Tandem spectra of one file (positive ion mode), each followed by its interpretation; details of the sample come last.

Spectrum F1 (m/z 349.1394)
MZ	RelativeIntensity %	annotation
101.070	7.60	C4H9N2O+
102.055	6.25	C4H8NO2+
120.081	100.00
128.106	7.15	C7H14NO+
129.064	10.55
129.104	8.00
130.065	8.00	C9H8N+
136.077	7.29
144.082	6.10	C10H10N+
146.060	6.65	C9H8NO+
147.078	6.55
166.088	7.04
173.129	36.08
175.085	8.59
177.102	45.97	C10H13N2O+ (C7H8O5 lost)
188.071	18.79	C11H10NO2+ (C6H11NO4 lost)
201.121	9.30
205.093	6.35
ID: Ion formula probably C17H21N2O6+. Class: Carboxylic acids and derivatives. RT 2.6 min.

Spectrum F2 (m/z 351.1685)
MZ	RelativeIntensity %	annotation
84.081	3.43
86.097	3.85
110.071	5.63	C5H8N3+
120.081	100.00
121.085	8.03
128.108	5.29	C7H14NO+
129.104	4.42
130.066	3.58
136.074	5.14
146.059	4.03
147.076	6.84	C5H11N2O3+
156.079	7.21
173.128	17.35	C8H17N2O2+ (C8H6N2O3 lost)
175.088	3.68
177.103	50.44	C10H13N2O+ (C6H10N2O4 lost)
178.104	5.44
188.071	10.89	C11H10NO2+ (C5H13N3O3 lost)
205.097	3.93
ID: Ion C16H23N4O5+, likely [M+H]+ of C16H22N4O5; structure open. RT 2.6 min.
Chance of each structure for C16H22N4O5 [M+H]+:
- CC(NC(=O)C(Cc1ccccc1)NC(=O)CN)C(=O)NCC(=O)O (in silico): 0.09
- Gly-Phe-Gln, NCC(=O)NC(Cc1ccccc1)C(=O)NC(CCC(N)=O)C(=O)O: 0.08
- not listed: 0.83

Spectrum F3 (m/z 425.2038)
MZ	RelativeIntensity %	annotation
81.034	8.42	C5H5O+
86.098	5.55
112.051	21.90	C4H6N3O+
120.081	11.13
121.085	3.10
130.049	4.83
136.063	100.00	C7H8N2O+•
137.063	6.30
147.077	6.09	C5H11N2O3+
160.076	4.24	C10H10NO+
161.061	4.55	C10H9O2+
175.107	8.99
178.086	12.17	C10H12NO2+
216.089	5.33
223.108	67.19	C11H15N2O3+
224.112	12.07
249.124	3.29
251.103	7.86	C12H15N2O4+ (C7H14N2O3 lost)
ID: Ion C19H29N4O7+, likely [M+H]+ of C19H28N4O7; structure open. Class: Polypeptides. This scan alone may not settle the call. RT 2.8 min.
Chance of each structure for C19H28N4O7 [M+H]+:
- CC(C)C(NC(=O)CNC(=O)C(Cc1ccc(O)cc1)NC(=O)C(N)CO)C(=O)O (in silico): 0.07
- CC(C)C(NC(=O)C(Cc1ccc(O)cc1)NC(=O)C(N)CO)C(=O)NCC(=O)O (in silico): 0.05
- not listed: 0.88

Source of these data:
Organism or sample type: Kyphosus
Instrument: maXis
Run details: extract: 50% MeOH/H2O; gut section: midgut 1; method: polar C18, ESI positive, DDA, maXis HD; material: gut digesta
Title: Fishgut Samples from Kona June 2019
